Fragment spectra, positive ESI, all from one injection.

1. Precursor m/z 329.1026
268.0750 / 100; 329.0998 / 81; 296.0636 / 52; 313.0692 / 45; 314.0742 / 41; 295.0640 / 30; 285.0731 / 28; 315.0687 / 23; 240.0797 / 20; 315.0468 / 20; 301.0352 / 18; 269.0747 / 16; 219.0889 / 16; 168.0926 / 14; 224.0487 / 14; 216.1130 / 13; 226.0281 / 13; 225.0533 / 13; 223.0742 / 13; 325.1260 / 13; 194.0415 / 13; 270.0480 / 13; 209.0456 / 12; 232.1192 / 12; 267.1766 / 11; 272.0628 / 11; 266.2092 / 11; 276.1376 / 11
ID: Ion C18H17O6+, likely [M+H]+ of C18H16O6; structure open. Retention 271 s.

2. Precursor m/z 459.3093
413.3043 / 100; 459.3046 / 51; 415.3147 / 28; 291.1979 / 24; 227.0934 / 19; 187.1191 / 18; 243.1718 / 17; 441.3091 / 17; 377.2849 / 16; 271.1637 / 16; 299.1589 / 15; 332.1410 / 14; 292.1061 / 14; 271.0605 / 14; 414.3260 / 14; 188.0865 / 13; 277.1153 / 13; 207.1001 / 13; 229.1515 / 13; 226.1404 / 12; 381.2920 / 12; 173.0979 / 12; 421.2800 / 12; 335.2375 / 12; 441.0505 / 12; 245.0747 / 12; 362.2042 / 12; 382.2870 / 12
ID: Precursor loses CH2O2 to 413.3043. No formula scored well. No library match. Retention 277 s.

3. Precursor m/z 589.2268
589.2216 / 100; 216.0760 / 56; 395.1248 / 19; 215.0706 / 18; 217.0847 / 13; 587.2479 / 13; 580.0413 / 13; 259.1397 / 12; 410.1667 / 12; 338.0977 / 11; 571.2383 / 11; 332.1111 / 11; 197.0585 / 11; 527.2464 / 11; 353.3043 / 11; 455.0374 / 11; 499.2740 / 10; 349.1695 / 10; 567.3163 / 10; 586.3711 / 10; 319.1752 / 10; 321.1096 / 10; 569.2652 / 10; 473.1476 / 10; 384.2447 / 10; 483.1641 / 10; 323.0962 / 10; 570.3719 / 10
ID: Best ion formula, uncertain: C28H38NaO12+. A better scan would help confirm this. Retention 282 s.

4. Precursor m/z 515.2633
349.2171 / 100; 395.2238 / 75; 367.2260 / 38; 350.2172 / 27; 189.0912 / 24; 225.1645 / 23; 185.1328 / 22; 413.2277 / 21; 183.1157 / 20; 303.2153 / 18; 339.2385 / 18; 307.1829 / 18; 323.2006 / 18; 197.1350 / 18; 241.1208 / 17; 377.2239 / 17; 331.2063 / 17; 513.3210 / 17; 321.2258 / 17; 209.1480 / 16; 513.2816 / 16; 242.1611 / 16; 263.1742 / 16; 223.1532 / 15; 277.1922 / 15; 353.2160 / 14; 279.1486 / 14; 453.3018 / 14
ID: Best ion formula, uncertain: C29H39O8+. Retention 322 s.

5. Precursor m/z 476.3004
459.2751 / 100 <C27H39O6+>; 353.2459 / 36 <C24H33O2+>; 460.2773 / 34; 354.2531 / 9; 247.1036 / 8; 185.1313 / 8; 399.2480 / 7; 217.1218 / 7 <C14H17O2+>; 297.1830 / 7; 191.1087 / 7; 351.2386 / 6; 399.3251 / 6; 207.1427 / 5; 263.1980 / 5; 271.1725 / 5; 215.1463 / 5; 413.7372 / 4; 179.1067 / 4 <C11H15O2+>; 233.1539 / 4 <C15H21O2+>; 243.1284 / 4; 179.0715 / 4; 222.1300 / 4; 381.2433 / 4; 207.0537 / 4; 200.1548 / 4; 350.9496 / 4; 183.1220 / 4; 195.1418 / 4
ID: Ion C27H42NO6+, likely [M+NH4]+ of C27H38O6; structure open. Retention 362 s.
Chance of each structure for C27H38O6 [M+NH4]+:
  CC(=O)OC1CCC2(C)C(CCC3(C)C2C=C(C)C2(C)C(O)=C(C)C(=O)C23C(=O)O)C1(C)C (0.18)
  not listed (0.82)

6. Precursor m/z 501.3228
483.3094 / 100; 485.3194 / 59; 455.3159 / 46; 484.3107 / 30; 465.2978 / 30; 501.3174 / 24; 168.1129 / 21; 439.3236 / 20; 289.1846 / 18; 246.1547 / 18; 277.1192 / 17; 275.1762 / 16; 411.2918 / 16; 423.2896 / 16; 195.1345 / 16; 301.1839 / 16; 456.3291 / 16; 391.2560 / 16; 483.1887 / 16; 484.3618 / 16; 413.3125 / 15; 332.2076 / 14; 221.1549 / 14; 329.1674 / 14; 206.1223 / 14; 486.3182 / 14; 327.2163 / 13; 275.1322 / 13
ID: Best ion formula, uncertain: C30H45O6+. A better scan would help confirm this. Much of the strong signal is not assigned to this ion. Retention 374 s.

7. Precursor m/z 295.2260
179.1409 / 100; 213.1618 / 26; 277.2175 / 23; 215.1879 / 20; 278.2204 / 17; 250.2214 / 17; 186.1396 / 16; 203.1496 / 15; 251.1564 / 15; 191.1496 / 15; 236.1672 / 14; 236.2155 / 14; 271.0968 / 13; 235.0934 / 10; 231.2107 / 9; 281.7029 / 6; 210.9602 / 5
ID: The ion is C18H31O3+. A better scan would help confirm this. Much of the strong signal is not assigned to this ion. Retention 405 s.

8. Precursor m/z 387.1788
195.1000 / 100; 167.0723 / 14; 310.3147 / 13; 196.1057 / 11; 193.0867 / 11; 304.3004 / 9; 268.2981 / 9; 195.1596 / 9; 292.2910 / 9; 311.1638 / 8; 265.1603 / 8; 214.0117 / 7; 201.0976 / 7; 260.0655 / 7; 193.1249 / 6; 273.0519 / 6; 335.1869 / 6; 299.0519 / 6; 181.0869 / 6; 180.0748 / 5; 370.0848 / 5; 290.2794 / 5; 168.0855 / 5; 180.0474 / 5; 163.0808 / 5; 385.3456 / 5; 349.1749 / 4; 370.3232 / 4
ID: Best ion formula, uncertain: C22H27O6+. A better scan would help confirm this. Retention 431 s.

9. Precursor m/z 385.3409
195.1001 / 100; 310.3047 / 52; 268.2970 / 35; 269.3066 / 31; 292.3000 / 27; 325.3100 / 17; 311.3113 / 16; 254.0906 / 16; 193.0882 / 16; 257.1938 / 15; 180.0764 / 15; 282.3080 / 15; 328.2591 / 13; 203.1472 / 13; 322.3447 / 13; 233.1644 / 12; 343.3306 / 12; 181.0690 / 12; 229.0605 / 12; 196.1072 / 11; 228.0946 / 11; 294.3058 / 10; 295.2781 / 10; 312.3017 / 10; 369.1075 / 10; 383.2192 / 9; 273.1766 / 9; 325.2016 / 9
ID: Best ion formula, uncertain: C22H45N2O3+. A better scan would help confirm this. Retention 432 s.

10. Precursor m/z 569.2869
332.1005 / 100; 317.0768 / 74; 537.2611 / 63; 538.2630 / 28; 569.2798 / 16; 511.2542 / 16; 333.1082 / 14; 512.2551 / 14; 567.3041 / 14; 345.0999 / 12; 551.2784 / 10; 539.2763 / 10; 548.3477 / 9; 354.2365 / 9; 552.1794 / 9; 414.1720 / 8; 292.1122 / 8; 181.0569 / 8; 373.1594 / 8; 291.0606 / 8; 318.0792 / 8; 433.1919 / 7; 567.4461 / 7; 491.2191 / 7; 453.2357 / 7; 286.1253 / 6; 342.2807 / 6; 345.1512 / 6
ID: Precursor loses H2O to 551.2784, CH4O to 537.2611. No formula scored well. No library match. Retention 470 s.

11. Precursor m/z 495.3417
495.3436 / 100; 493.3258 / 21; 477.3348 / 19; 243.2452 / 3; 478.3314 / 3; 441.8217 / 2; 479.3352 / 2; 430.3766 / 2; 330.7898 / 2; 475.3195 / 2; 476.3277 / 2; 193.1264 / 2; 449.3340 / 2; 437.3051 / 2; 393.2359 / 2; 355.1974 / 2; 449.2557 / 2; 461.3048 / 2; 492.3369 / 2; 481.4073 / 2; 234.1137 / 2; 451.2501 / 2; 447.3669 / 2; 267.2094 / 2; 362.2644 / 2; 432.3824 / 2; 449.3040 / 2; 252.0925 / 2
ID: Best ion formula, uncertain: C30H48NaO4+. A better scan would help confirm this. Retention 507 s.

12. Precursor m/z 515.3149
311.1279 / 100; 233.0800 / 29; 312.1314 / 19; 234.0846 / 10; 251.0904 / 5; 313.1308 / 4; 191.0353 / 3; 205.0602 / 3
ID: Formula candidates: C26H47N2O6S+, score 0.31. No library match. Retention 537 s.

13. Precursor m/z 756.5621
290.2465 / 100 <C19H32NO+>; 274.2516 / 71 <C19H32N+>; 278.2482 / 66 <C18H32NO+>; 558.4820 / 33; 275.2368 / 31 <C19H31O+>; 257.2217 / 29; 560.5032 / 28 <C36H66NO3+>; 577.5078 / 26 <C36H67NO4+•>; 378.3344 / 26; 576.4969 / 26 <C36H66NO4+>; 300.2878 / 25; 291.2305 / 22 <C19H31O2+>; 308.2596 / 22 <C19H34NO2+>; 291.2517 / 21; 362.3062 / 21 <C23H40NO2+>; 309.2614 / 20; 245.2264 / 19 <C18H29+>; 292.2644 / 17 <C19H34NO+>; 556.5076 / 17 <C37H66NO2+>; 286.2742 / 16 <C17H36NO2+>; 231.2095 / 16 <C17H27+>; 273.2223 / 15 <C19H29O+>; 184.0720 / 14 <C9H12O4+•>; 279.2494 / 14; 296.2557 / 14; 559.4857 / 14; 258.2297 / 13; 249.2230 / 12
ID: A weak lead: HexCer 36:3;O4, C42H77NO10, [M+H]+. Retention 557 s.

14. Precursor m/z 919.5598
919.5612 / 100 <precursor>; 901.5478 / 32 <C55H73N4O7+>; 917.5538 / 31; 875.5646 / 21 <C54H75N4O6+>; 902.5532 / 20 <C55H74N4O7+•>; 625.2607 / 15; 259.1639 / 15 <C12H23N2O4+>; 552.2667 / 13 <C39H36O3+•>; 917.6893 / 11; 551.2709 / 11; 833.5552 / 11 <C52H73N4O5+>; 640.2933 / 10; 639.2745 / 10; 642.2618 / 10; 903.5867 / 10; 479.3432 / 10; 641.2659 / 9; 915.7485 / 9; 533.2507 / 8; 621.2034 / 8; 569.4058 / 8; 481.3572 / 8; 642.1936 / 8; 677.9643 / 8; 593.2938 / 7 <C32H41N4O7+>; 221.1412 / 7; 503.2420 / 7; 645.2352 / 7
ID: Best ion formula, uncertain: C55H75N4O8+. This ion alone may not settle the call. Retention 563 s.

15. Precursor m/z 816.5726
283.1173 / 100 <C14H19O6+>; 814.5344 / 50; 325.1294 / 27 <C16H21O7+>; 815.0576 / 23; 219.1047 / 18 <C16H13N+•>; 814.6111 / 16; 542.2199 / 16; 362.1674 / 15; 293.1378 / 15 <C16H21O5+>; 289.1055 / 14; 519.4123 / 14; 249.1169 / 14; 303.1724 / 14 <C15H28O4P+>; 184.0857 / 14; 237.2138 / 14; 313.2738 / 14 <C19H37O3+>; 493.3953 / 14; 296.2412 / 13; 395.2479 / 13; 427.2239 / 13 <C22H36O6P+>; 557.3957 / 13 <C31H58O6P+>; 675.4958 / 13 <C37H72O8P+>; 629.4680 / 12; 339.0616 / 12 <C15H16O7P+>; 813.6390 / 12; 475.1283 / 12; 685.4185 / 12; 647.5027 / 12
ID: Best ion formula, uncertain: C44H83NO10P+. This ion alone may not settle the call. Retention 606 s.

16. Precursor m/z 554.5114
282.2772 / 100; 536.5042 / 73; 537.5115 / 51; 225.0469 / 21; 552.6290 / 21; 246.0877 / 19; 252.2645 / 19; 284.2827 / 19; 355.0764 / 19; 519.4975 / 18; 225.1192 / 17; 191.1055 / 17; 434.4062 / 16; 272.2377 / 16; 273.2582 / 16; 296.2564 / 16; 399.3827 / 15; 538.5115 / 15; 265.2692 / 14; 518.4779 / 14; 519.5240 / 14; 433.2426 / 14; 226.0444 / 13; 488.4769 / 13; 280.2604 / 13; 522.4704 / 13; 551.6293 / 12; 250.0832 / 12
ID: Best ion formula, uncertain: C34H68NO4+. Retention 619 s.

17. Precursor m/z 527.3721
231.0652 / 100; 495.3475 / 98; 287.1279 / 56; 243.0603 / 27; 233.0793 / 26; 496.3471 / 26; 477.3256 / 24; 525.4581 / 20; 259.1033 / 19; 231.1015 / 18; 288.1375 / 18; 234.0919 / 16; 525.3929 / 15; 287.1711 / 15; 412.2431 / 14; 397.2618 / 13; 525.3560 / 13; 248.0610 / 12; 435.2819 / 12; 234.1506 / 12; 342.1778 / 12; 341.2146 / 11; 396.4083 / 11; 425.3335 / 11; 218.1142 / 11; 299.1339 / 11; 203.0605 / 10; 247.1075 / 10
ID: Best ion formula, uncertain: C33H51O5+. Retention 641 s.

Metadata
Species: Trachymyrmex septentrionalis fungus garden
Instrument: maXis
Study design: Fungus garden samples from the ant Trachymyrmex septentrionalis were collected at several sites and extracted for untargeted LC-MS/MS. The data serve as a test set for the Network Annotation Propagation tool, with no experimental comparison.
Material: fungus garden
Method: C18 reversed phase, ESI, maXis Q-TOF
Extract: dichloromethane/methanol
Dataset: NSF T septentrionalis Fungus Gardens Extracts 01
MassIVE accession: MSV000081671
